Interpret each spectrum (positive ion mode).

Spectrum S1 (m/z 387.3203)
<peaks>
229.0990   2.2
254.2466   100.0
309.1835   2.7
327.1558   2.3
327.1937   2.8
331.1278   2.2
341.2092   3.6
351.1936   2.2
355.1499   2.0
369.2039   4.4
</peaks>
Ion formula probably C21H43N2O4+. This scan alone may not settle the call. Confidence 0.84. Eluted at 519 s.

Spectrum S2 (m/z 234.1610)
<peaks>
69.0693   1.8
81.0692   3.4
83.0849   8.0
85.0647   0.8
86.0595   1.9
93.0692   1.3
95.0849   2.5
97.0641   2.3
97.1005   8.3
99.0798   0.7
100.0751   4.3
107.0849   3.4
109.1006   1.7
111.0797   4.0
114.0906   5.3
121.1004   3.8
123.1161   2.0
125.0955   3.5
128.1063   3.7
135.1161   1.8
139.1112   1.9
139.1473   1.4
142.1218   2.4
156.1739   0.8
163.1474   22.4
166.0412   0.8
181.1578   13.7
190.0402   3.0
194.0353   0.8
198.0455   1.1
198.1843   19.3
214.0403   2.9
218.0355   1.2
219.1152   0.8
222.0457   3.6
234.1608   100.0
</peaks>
Precursor loses HCl to 198.1843. Ion formula probably C12H25ClNO+. Confidence 0.79. Eluted at 529 s.

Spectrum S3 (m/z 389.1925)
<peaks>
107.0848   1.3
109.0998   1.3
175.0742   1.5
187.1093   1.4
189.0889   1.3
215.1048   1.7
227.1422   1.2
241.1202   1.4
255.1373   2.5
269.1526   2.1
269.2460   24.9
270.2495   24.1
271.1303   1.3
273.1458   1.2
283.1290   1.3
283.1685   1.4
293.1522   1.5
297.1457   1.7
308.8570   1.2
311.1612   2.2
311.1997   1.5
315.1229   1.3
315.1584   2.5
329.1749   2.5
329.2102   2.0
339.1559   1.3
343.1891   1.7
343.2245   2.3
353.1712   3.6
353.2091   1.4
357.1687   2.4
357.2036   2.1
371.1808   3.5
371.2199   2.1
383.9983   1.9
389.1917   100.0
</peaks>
Precursor loses H2O to 371.1808, 2 H2O to 353.1712. Ion formula probably C20H30NaO6+. Another ion of the same compound would help confirm this. Eluted at 531 s.

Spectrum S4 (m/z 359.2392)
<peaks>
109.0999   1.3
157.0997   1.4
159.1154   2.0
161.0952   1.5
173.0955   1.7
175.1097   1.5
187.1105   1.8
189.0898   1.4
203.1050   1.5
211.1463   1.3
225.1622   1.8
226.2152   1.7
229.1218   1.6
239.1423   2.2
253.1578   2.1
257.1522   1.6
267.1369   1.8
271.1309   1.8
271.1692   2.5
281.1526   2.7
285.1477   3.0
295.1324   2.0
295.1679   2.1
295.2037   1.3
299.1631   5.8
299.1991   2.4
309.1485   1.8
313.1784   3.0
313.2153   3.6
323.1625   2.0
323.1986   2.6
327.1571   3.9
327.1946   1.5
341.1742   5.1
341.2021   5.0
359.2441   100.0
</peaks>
Formula: undetermined. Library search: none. Eluted at 532 s.

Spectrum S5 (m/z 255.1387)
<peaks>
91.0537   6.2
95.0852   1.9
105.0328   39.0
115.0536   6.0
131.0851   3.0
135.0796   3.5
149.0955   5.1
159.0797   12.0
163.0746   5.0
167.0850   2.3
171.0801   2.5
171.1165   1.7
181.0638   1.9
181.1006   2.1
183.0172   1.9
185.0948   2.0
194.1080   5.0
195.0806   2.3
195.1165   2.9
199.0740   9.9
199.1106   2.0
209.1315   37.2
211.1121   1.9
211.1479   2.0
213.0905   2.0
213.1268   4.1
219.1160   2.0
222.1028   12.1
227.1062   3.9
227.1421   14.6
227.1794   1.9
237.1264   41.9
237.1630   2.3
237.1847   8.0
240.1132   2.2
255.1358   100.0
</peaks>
Small ions: 149.0955 C10H13O+, 135.0796 C9H11O+, 131.0851 C10H11+, 115.0536 C9H7+, 91.0537 C7H7+. Formula: undetermined. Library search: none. Eluted at 536 s.

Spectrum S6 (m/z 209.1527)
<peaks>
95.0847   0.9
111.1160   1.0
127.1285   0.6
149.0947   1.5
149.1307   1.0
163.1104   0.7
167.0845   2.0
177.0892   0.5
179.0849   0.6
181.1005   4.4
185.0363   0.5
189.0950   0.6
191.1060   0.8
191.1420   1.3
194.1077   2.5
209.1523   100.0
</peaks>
Precursor loses H2O to 191.1420, C2H6O to 163.1104, C2H4O2 to 149.1307. Ion formula probably C13H21O2+. Eluted at 538 s.

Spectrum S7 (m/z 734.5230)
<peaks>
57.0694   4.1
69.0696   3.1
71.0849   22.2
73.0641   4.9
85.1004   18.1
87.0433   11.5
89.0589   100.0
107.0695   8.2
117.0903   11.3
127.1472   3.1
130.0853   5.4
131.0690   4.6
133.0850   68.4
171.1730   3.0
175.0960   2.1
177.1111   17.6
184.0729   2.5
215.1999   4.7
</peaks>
[M+NH4]+ of C35H72O14; a weak lead is CCCCCCCCCOCCOCCOCCOCCOCCOCCOCCOCCOCCOCCOCCOCCOCCO or something close to it. Class: Organooxygen compounds. Confidence 0.52. Eluted at 539 s.
Possible structures for C35H72O14 [M+NH4]+ (probability): CCCCCCCCCOCCOCCOCCOCCOCCOCCOCCOCCOCCOCCOCCOCCOCCO: 0.40; other: 0.60

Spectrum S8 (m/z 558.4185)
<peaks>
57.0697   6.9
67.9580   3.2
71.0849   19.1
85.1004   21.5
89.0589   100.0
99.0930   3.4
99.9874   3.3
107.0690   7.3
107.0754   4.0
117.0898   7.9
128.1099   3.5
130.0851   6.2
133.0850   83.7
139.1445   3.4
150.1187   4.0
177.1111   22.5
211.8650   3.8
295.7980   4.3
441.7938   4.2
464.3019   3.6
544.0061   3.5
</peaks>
Tentatively CCCCCCCCCOCCOCCOCCOCCOCCOCCOCCOCCOCCO (C27H56O10, [M+NH4]+). Confidence 0.53. Eluted at 544 s.
Possible structures for C27H56O10 [M+NH4]+ (probability): CCCCCCCCCOCCOCCOCCOCCOCCOCCOCCOCCOCCO: 0.53; other: 0.47

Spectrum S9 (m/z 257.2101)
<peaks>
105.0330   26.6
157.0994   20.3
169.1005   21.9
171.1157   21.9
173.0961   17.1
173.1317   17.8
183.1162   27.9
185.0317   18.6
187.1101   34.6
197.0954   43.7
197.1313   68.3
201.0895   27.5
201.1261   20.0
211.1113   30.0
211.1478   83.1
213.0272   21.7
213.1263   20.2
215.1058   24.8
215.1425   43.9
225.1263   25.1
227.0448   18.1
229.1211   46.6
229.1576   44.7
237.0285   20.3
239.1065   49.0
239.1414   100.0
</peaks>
Ion formula probably C15H29O3+. This spectrum alone may not be enough to confirm it. Eluted at 547 s.

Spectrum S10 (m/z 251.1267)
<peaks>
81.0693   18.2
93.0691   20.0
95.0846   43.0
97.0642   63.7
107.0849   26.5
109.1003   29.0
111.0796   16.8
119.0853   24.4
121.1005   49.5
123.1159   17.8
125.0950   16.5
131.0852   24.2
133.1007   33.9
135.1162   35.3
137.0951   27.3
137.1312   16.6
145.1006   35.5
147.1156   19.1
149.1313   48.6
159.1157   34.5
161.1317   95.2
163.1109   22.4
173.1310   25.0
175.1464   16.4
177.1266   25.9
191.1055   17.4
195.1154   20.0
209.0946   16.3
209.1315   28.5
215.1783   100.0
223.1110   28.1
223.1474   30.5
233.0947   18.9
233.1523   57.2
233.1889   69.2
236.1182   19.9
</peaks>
Precursor loses C2H4O2 to 191.1055, C2H2O3 to 177.1266, C5H8O4 to 119.0853. Ion formula probably C14H19O4+. Confidence 0.84. Eluted at 549 s.

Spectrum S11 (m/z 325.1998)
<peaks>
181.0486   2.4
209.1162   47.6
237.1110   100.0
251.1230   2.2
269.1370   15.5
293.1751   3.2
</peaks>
Precursor loses C4H8 to 269.1370. Ion C18H29O5+, likely [M+H]+ of C18H28O5; structure open. Confidence 0.82. Eluted at 550 s.

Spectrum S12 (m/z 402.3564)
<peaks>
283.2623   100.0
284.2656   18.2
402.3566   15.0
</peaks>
Likely 2-hexadecanoyloxyethyl-bis(2-hydroxyethyl)-methylazanium, CCCCCCCCCCCCCCCC(=O)OCC[N+](C)(CCO)CCO or a close isomer (C23H48NO4, [M]+). Confidence 0.70. Eluted at 551 s.
Possible structures (probability): 2-hexadecanoyloxyethyl-bis(2-hydroxyethyl)-methylazanium, CCCCCCCCCCCCCCCC(=O)OCC[N+](C)(CCO)CCO as [M]+: 0.70; 2-[2-[2-(methylamino)ethoxy]ethoxy]ethyl hexadecanoate, CCCCCCCCCCCCCCCC(=O)OCCOCCOCCNC as [M+H]+: 0.05; other: 0.25

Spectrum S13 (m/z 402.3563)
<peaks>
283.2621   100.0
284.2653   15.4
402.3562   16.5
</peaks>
Likely 2-hexadecanoyloxyethyl-bis(2-hydroxyethyl)-methylazanium, CCCCCCCCCCCCCCCC(=O)OCC[N+](C)(CCO)CCO or a close isomer (C23H48NO4, [M]+). Confidence 0.70. Eluted at 552 s.
Possible structures (probability): 2-hexadecanoyloxyethyl-bis(2-hydroxyethyl)-methylazanium, CCCCCCCCCCCCCCCC(=O)OCC[N+](C)(CCO)CCO as [M]+: 0.70; 2-[2-[2-(methylamino)ethoxy]ethoxy]ethyl hexadecanoate, CCCCCCCCCCCCCCCC(=O)OCCOCCOCCNC as [M+H]+: 0.05; other: 0.25

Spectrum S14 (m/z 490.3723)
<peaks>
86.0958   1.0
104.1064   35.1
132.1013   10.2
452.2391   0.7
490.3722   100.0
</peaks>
Likely LDGCC 16:0, CCCCCCCCCCCCCCCC(=O)OCC(O)COC(OCC[N+](C)(C)C)C(=O)[O-] or a close isomer (C26H51NO7, [M+H]+). Confidence 0.84. Eluted at 556 s.
Possible structures for C26H51NO7 [M+H]+ (probability): LDGCC 16:0, CCCCCCCCCCCCCCCC(=O)OCC(O)COC(OCC[N+](C)(C)C)C(=O)[O-]: 0.84; other: 0.16

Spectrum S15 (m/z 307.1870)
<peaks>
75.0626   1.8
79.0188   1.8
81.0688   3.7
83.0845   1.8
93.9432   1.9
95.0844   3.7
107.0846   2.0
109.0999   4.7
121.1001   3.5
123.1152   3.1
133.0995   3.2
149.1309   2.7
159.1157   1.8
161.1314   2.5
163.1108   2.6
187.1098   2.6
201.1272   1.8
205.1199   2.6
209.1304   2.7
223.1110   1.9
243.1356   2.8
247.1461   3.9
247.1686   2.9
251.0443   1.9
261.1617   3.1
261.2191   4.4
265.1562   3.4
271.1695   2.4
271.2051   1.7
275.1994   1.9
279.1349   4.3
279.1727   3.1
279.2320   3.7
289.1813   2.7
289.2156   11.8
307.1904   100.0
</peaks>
Small ions: 121.1001 C9H13+, 107.0846 C8H11+. Formula: undetermined. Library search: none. Eluted at 564 s.

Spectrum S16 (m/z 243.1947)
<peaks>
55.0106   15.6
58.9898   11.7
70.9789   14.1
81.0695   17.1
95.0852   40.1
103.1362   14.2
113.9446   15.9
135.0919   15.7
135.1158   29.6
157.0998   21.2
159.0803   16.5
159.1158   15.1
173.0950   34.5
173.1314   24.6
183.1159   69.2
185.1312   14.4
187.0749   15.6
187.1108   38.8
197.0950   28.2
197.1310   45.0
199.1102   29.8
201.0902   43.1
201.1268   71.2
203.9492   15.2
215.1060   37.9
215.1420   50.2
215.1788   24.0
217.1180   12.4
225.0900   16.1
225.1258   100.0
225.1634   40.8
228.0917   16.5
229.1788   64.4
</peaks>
Small ions: 95.0852 C7H11+, 81.0695 C6H9+. Formula: undetermined. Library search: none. Eluted at 566 s.

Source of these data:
Source given for the study: environmental samples
Acquired on: Q Exactive
Study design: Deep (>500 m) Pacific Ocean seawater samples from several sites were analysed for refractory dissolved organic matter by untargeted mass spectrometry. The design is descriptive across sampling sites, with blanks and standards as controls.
Material: deep seawater dissolved organic matter
Setting: California Current Ecosystem, deep water (>500 m)
Study: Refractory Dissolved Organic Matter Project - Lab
